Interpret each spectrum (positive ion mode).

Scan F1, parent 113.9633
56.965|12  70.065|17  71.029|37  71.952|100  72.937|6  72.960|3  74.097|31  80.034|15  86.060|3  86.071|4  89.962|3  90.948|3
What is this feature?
Reads as iron adduct ion (FeC2H4NO+). This scan alone may not settle the call. Estimated probability 0.95. Retention 0.2 min.

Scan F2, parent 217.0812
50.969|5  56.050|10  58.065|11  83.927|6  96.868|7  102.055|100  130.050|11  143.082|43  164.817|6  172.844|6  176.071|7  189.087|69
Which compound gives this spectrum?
Likely formula C8H12N2O5 ([M+H]+, ion C8H13N2O5+). Class: Carboxylic acids and derivatives. Estimated probability 0.78. Retention 0.8 min.
Ranked candidates: 2-[4-(carboxymethyl)-3-oxopiperazin-1-yl]acetic acid, O=C(O)CN1CCN(CC(=O)O)C(=O)C1 as [M+H]+ 0.29; Ethylenediaminetriacetic acid, O=C(O)CNCCN(CC(=O)O)CC(=O)O as [M+H-H2O]+ 0.18; none of these 0.53
Peaks: m/z 56.050 C3H6N+; m/z 58.065 C3H8N+; m/z 102.055 C4H8NO2+; m/z 130.050 C5H8NO3+ (C3H5NO2 lost); m/z 143.082 C6H11N2O2+ (C2H2O3 lost); m/z 189.087 C7H13N2O4+ (CO lost)

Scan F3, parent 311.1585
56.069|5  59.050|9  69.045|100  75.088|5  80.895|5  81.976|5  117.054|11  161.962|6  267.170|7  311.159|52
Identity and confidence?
By mass alone: 117.054 C5H9O3+, 69.045 C3H5N2+. No confident formula. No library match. Retention 2.5 min.

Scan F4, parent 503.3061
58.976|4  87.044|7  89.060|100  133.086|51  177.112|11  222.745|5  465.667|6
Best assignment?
[M+H]+ of C22H46O12, probably undecaethylene glycol, OCCOCCOCCOCCOCCOCCOCCOCCOCCOCCOCCO. Class: Organooxygen compounds. Estimated probability 0.86. Retention 2.9 min.
Ranked candidates for C22H46O12 [M+H]+: undecaethylene glycol, OCCOCCOCCOCCOCCOCCOCCOCCOCCOCCOCCO 0.86; none of these 0.14
Peaks: m/z 87.044 C4H7O2+; m/z 89.060 C4H9O2+; m/z 133.086 C6H13O3+; m/z 177.112 C8H17O4+

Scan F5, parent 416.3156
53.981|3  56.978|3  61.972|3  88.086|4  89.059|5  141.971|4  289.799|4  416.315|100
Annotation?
Ion formula probably C26H42NO3+. Retention 3.7 min.

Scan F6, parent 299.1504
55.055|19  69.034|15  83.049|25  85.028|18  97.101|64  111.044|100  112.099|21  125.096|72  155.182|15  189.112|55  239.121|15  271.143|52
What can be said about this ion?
By mass alone: 125.096 C8H13O+, 111.044 C6H7O2+, 97.101 C7H13+, 85.028 C4H5O2+, 83.049 C5H7O+, 69.034 C4H5O+, 55.055 C4H7+. No confident formula. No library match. Retention 3.7 min.

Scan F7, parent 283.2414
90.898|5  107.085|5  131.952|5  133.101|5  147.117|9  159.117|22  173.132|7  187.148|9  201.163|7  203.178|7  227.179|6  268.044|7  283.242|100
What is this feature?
Ion formula probably C21H31+. Estimated probability 0.76. Retention 4.4 min.
Peaks: m/z 107.085 C8H11+; m/z 133.101 C10H13+; m/z 147.117 C11H15+; m/z 159.117 C12H15+; m/z 173.132 C13H17+; m/z 187.148 C14H19+ (C7H12 lost); m/z 201.163 C15H21+ (C6H10 lost); m/z 203.178 C15H23+ (C6H8 lost); m/z 227.179 C17H23+ (C4H8 lost); m/z 283.242 C21H31+ (precursor)

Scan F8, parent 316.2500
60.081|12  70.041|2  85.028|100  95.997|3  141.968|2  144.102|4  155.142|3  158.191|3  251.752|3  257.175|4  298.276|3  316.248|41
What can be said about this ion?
By mass alone: 85.028 C4H5O2+, 60.081 C3H10N+. No confident formula. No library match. Retention 4.7 min.

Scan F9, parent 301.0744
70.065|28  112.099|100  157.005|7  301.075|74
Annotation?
Ion formula probably C14H13N4O2S+. This scan alone may not settle the call. Retention 4.8 min.

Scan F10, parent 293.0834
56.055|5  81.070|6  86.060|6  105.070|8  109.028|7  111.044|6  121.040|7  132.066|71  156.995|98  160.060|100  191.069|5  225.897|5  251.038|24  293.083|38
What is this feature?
The ion is C15H17O4S+. Much of the strong signal is not assigned to this ion. Retention 5.0 min.

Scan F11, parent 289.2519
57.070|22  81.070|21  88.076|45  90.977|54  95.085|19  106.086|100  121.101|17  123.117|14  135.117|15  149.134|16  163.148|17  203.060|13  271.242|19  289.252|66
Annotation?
Precursor loses H2O to 271.242. By mass alone: 163.148 C12H19+, 135.117 C10H15+, 123.117 C9H15+, 121.101 C9H13+, 95.085 C7H11+, 88.076 C4H10NO+, 81.070 C6H9+, 57.070 C4H9+. No confident formula. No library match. Retention 5.3 min.

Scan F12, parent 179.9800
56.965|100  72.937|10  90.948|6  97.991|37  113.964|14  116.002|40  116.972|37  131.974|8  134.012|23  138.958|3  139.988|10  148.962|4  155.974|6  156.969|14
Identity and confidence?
Reads as inorganic or metal-containing ion. Estimated probability 0.80. Retention 5.3 min.

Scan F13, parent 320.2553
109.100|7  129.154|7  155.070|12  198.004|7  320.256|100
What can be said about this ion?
The ion is C18H35NNaO2+. Another ion of the same compound would help confirm this. Retention 6.5 min.

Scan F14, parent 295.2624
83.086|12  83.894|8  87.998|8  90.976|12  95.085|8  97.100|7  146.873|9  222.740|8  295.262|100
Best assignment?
The ion is C19H35O2+. This scan alone may not settle the call. Retention 7.4 min.

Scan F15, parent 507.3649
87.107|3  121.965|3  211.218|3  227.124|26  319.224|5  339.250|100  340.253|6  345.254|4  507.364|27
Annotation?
Ion formula probably C28H52NaO6+. This scan alone may not settle the call. Estimated probability 0.69. Retention 7.5 min.
Peaks: m/z 227.124 C10H20NaO4+; m/z 319.224 C18H32NaO3+; m/z 339.250 C18H36NaO4+; m/z 507.364 C28H52NaO6+ (precursor)

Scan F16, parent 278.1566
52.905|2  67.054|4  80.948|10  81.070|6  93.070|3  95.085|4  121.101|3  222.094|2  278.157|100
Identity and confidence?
Precursor loses C4H8 to 222.094. By mass alone: 121.101 C9H13+, 95.085 C7H11+, 93.070 C7H9+, 81.070 C6H9+, 67.054 C5H7+. No confident formula. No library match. Retention 7.7 min.

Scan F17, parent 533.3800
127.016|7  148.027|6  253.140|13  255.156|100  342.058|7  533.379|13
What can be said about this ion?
Ion formula probably C30H54NaO6+. Estimated probability 0.53. Retention 8.2 min.
Peaks: m/z 255.156 C12H24NaO4+; m/z 533.379 C30H54NaO6+ (precursor)

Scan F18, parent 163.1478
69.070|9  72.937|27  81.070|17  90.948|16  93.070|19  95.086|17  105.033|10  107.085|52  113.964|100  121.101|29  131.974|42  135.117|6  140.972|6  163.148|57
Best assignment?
The ion is C12H19+. Retention 9.0 min.

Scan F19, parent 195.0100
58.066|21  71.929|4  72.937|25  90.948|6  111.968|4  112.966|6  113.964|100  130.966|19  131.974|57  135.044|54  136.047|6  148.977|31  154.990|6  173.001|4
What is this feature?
Reads as inorganic or metal-containing ion. Estimated probability 0.80. Retention 9.0 min.

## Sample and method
Source: Homo sapiens
Mass spectrometer: Q Exactive
Study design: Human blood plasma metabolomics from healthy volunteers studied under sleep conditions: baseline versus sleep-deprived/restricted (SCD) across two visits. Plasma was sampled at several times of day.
Sampling clock time: 23:15
Time: Visit2
Material: blood plasma
Extract: methanol-water (4:1)
Clinical group: sleep deprivation
Method: C18 positive mode Q Exactive
Title: ONR Primary - Human-Plasma
Accession: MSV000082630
